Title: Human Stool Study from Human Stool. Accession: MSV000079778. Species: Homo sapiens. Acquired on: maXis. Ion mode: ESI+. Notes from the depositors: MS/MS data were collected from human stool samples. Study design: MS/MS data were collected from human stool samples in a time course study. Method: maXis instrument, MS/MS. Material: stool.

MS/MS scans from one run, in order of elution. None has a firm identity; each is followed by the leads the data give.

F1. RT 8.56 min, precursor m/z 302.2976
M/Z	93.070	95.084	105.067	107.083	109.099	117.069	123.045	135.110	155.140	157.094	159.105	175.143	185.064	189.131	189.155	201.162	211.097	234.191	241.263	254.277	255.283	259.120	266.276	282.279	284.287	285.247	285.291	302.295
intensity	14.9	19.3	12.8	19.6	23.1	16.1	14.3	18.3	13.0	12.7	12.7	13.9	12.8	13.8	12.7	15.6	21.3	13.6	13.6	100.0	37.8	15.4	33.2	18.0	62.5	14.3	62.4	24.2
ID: Losses from the precursor: H2O to 284.287, 2 H2O to 266.276. No formula scored well. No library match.

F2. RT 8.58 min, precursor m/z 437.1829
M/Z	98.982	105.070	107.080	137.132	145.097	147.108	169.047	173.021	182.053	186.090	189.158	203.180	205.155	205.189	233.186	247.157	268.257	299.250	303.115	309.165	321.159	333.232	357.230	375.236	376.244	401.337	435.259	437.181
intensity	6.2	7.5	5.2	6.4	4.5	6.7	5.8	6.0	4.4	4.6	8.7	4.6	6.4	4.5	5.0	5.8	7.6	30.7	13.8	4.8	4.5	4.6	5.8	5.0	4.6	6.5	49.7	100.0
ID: Losses from the precursor: SO3 to 357.230. Small ions: 107.080 C3H11N2O2+. No formula scored well. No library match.

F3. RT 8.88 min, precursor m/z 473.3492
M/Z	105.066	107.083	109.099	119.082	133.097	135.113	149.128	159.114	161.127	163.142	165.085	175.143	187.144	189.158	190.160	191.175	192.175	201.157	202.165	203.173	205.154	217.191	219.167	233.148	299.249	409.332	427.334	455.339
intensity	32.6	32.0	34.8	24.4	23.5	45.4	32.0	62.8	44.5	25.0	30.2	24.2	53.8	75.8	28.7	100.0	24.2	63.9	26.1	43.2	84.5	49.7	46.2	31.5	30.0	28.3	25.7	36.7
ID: Losses from the precursor: H2O to 455.339, CH2O2 + H2O to 409.332. No formula scored well. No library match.

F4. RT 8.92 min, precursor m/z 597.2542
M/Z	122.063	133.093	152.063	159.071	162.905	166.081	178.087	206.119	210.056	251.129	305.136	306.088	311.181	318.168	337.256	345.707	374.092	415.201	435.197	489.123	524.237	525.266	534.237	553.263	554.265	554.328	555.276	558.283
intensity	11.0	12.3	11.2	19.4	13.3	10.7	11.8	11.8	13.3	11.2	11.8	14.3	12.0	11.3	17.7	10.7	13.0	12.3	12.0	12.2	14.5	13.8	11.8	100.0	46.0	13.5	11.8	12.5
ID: Losses from the precursor: CO2 to 553.263, C6H10O5 to 435.197. No formula scored well. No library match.

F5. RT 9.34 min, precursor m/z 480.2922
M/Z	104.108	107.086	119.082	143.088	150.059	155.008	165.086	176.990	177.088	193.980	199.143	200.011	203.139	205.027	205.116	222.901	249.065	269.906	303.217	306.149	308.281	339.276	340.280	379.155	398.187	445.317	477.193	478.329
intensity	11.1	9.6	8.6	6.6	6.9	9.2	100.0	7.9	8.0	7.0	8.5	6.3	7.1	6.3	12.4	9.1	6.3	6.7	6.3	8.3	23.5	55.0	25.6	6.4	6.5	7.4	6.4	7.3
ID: Losses from the precursor: C2H8NO4P to 339.276. Small ions: 107.086 C8H11+, 104.108 C5H14NO+. No formula scored well. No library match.

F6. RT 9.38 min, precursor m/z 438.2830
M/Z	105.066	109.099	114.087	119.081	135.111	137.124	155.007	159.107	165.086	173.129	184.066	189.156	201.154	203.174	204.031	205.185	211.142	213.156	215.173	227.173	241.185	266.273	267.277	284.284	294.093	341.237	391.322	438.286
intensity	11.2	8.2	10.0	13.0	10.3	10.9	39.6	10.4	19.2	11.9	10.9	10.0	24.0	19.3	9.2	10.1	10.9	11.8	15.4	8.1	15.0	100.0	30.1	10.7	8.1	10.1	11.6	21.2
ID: Small ions: 135.111 C5H15N2O2+. No formula scored well. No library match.

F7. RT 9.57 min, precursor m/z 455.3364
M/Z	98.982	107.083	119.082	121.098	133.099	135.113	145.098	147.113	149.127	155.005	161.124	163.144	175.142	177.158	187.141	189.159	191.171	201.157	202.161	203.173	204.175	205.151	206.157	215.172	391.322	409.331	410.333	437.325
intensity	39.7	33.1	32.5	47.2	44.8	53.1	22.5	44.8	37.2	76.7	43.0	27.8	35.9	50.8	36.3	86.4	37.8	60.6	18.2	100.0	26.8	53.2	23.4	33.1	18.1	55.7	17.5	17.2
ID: Losses from the precursor: H2O to 437.325, CH2O2 to 409.331, CH2O2 + H2O to 391.322. No formula scored well. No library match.

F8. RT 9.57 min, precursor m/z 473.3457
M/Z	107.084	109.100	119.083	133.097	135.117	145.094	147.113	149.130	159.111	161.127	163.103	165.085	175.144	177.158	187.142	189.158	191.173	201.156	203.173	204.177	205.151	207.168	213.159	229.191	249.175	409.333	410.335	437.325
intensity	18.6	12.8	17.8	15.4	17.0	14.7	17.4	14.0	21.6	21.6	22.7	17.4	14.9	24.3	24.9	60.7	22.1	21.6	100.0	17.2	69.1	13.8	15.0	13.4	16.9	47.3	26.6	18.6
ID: Losses from the precursor: 2 H2O to 437.325, CH2O2 + H2O to 409.333. No formula scored well. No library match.

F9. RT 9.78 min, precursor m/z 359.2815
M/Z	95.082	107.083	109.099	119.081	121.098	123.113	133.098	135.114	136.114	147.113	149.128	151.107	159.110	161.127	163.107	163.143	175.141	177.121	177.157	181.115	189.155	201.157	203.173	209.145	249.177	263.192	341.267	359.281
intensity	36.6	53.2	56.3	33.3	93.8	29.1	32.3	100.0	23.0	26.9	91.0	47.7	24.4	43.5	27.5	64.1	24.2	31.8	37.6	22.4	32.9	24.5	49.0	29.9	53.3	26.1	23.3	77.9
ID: No formula scored well. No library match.

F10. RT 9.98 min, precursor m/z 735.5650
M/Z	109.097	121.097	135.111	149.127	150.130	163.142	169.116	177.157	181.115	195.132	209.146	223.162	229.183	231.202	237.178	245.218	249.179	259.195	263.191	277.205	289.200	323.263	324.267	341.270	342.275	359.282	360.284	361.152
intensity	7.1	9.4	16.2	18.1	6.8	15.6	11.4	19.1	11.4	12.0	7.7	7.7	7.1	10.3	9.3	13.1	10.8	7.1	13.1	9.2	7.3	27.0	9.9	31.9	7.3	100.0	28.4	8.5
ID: Small ions: 149.127 C6H17N2O2+, 135.111 C5H15N2O2+. No formula scored well. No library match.

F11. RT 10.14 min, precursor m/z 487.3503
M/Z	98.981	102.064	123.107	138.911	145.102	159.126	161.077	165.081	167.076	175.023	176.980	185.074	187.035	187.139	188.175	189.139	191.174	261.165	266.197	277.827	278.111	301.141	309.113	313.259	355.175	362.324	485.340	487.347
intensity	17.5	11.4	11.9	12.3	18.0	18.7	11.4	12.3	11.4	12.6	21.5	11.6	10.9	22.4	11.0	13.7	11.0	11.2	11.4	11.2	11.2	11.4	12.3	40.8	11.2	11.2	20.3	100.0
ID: Small ions: 102.064 C3H8N3O+. No formula scored well. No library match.

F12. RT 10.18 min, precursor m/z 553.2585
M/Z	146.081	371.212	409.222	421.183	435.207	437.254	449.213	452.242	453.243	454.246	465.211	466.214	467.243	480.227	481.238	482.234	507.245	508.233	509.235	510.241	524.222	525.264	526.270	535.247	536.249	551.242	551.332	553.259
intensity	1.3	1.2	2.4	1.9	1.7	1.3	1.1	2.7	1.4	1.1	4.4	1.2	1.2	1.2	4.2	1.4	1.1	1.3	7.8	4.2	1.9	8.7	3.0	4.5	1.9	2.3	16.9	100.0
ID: Losses from the precursor: H2O to 535.247, CO to 525.264. No formula scored well. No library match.

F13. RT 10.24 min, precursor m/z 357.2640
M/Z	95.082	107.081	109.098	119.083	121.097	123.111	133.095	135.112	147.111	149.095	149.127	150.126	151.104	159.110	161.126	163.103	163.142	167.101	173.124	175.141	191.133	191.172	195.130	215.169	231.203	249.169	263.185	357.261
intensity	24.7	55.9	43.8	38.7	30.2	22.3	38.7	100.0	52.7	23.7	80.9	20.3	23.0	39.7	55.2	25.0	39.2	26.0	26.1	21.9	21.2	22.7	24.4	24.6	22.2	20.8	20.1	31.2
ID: Small ions: 149.127 C6H17N2O2+, 133.095 C5H13N2O2+. No formula scored well. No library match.

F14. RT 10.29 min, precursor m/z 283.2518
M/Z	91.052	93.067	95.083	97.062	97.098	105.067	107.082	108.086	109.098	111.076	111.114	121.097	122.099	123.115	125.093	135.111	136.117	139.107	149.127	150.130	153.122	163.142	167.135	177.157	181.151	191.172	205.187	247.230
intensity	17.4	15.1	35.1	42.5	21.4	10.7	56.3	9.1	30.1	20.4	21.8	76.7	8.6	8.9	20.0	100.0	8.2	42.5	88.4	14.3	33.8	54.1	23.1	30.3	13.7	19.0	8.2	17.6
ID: Losses from the precursor: 2 H2O to 247.230. No formula scored well. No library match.

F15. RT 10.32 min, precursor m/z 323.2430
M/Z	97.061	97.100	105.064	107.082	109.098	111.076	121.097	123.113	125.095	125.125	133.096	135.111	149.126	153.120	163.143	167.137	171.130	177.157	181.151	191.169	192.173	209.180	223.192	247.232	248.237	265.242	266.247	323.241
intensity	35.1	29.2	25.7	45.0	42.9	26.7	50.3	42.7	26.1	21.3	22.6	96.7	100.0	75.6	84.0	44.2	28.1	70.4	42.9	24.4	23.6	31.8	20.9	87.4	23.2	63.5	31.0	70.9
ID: Small ions: 135.111 C5H15N2O2+, 97.100 C7H13+. No formula scored well. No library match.

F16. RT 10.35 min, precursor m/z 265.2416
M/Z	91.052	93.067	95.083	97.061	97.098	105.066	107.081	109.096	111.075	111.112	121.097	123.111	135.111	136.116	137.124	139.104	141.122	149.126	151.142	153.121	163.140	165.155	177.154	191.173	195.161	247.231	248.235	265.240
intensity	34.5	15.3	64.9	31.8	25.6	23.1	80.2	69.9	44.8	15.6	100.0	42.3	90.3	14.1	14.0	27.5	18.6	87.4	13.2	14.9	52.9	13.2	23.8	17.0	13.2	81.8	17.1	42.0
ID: Losses from the precursor: H2O to 247.231. No formula scored well. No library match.

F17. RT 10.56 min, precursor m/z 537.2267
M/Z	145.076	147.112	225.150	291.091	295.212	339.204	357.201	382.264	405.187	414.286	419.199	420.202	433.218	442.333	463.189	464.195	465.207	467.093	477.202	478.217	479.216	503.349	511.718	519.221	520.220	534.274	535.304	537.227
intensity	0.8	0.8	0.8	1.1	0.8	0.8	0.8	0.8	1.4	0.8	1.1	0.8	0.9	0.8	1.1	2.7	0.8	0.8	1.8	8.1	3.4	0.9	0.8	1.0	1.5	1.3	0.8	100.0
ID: Losses from the precursor: H2O to 519.221, C2H4O2 to 477.202, C5H8O4 to 405.187. No formula scored well. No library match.

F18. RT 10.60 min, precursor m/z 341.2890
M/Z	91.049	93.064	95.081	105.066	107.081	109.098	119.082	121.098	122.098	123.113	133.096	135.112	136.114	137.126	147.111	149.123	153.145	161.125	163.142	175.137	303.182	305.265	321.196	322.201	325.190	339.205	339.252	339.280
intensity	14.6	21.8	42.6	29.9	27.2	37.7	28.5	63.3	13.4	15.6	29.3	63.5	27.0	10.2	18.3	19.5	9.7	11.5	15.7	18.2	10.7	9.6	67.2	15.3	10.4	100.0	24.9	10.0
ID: Small ions: 147.111 C6H15N2O2+, 122.098 C8H12N+. No formula scored well. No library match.

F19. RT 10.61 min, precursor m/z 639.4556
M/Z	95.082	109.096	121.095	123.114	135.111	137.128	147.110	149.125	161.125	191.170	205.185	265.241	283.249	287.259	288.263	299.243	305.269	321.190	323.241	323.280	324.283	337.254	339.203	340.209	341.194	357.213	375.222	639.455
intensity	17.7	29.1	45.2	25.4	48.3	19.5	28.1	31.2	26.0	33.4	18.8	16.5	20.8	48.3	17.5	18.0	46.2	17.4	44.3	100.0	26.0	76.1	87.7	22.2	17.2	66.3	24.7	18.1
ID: Small ions: 135.111 C5H15N2O2+, 121.095 C4H13N2O2+. No formula scored well. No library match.
